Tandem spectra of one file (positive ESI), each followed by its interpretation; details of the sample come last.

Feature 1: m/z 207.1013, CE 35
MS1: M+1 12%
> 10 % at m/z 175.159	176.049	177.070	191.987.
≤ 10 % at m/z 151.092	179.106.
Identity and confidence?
The ion is C12H15O3+. A better scan would help confirm this. Much of the strong signal is not assigned to this ion. RT = 86.3 min

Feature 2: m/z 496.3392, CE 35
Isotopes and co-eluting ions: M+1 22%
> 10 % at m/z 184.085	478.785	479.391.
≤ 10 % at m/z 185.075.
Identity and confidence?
Tentative composition C24H51NO7P+. A better scan would help confirm this. Much of the strong signal is not assigned to this ion. RT = 86.5 min

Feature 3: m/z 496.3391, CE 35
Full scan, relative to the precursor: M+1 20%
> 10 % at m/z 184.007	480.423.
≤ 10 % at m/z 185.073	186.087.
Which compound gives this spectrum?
Tentative composition C24H51NO7P+. Much of the strong signal is not assigned to this ion. RT = 86.6 min

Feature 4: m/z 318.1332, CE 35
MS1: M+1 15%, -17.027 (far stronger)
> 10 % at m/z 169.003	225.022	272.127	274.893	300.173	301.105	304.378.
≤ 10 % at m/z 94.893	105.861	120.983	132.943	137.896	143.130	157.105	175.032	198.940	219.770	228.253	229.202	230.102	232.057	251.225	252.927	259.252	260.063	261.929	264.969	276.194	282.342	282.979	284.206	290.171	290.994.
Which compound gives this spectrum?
Tentative composition C17H20NO5+. Much of the strong signal is not assigned to this ion. RT = 86.6 min

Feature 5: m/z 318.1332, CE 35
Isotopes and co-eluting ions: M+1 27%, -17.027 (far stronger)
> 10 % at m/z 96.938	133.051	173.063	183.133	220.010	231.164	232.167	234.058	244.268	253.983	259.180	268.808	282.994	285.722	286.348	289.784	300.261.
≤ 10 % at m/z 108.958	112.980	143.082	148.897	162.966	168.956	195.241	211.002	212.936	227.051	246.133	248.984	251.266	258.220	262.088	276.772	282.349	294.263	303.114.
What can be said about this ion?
Tentative composition C17H20NO5+. A better scan would help confirm this. Much of the strong signal is not assigned to this ion. RT = 86.7 min

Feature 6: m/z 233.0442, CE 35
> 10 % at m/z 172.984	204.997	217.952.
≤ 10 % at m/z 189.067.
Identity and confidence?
The ion is C12H9O5+. A better scan would help confirm this. Much of the strong signal is not assigned to this ion. RT = 86.3 min

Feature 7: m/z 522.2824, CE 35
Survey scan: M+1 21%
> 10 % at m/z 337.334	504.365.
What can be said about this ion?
A weak lead: LPS 18:2, C24H44NO9P, [M+H]+. A better scan would help confirm this. RT = 86.6 min

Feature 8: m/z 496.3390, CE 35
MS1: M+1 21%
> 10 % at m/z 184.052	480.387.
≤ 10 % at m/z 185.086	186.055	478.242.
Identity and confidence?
Tentative composition C24H51NO7P+. A better scan would help confirm this. Much of the strong signal is not assigned to this ion. RT = 86.7 min

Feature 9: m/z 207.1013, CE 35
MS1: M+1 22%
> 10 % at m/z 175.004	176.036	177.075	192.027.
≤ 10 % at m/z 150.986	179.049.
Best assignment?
The ion is C12H15O3+. A better scan would help confirm this. Much of the strong signal is not assigned to this ion. RT = 86.3 min

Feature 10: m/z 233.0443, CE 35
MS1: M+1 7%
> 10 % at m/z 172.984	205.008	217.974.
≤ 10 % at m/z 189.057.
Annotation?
The ion is C12H9O5+. A better scan would help confirm this. Much of the strong signal is not assigned to this ion. RT = 86.3 min

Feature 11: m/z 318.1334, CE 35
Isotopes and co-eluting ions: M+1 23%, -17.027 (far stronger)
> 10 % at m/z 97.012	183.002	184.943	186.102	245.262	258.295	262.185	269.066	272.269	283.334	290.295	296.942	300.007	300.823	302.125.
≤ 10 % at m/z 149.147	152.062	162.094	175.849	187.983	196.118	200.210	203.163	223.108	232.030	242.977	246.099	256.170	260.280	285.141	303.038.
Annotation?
Tentative composition C17H20NO5+. A better scan would help confirm this. Much of the strong signal is not assigned to this ion. RT = 86.7 min

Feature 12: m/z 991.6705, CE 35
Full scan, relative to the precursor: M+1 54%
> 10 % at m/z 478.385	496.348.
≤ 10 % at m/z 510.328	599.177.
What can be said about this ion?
A weak lead: LPC 16:0, C24H50NO7P, [2M+H]+. This ion alone may not settle the call. RT = 86.7 min

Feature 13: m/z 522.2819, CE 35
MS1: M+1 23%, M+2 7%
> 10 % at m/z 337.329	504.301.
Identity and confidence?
Tentative composition C24H45NO9P+. A better scan would help confirm this. RT = 86.6 min

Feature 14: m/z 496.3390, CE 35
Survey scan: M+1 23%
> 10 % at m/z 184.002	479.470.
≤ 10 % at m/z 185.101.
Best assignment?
Tentative composition C24H51NO7P+. A better scan would help confirm this. Much of the strong signal is not assigned to this ion. RT = 86.5 min

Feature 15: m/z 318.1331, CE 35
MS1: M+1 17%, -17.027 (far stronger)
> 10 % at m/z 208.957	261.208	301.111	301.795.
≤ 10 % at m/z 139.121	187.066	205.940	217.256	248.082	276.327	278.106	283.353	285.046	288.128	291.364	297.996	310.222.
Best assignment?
Tentative composition C17H20NO5+. A better scan would help confirm this. RT = 86.5 min

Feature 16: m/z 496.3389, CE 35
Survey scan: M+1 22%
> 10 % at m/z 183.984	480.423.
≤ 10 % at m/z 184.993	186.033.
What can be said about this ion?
Tentative composition C24H51NO7P+. A better scan would help confirm this. Much of the strong signal is not assigned to this ion. RT = 86.7 min

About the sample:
Listed for the study as a whole: Petroselinum crispum, blank sample
Acquired on: LTQ-FT (Thermo Fisher Scientific)
Sample: tissue: shoot; treatment: greenhouse grown; cultivar: Paramount
Dataset: LC-MS analysis of parsley
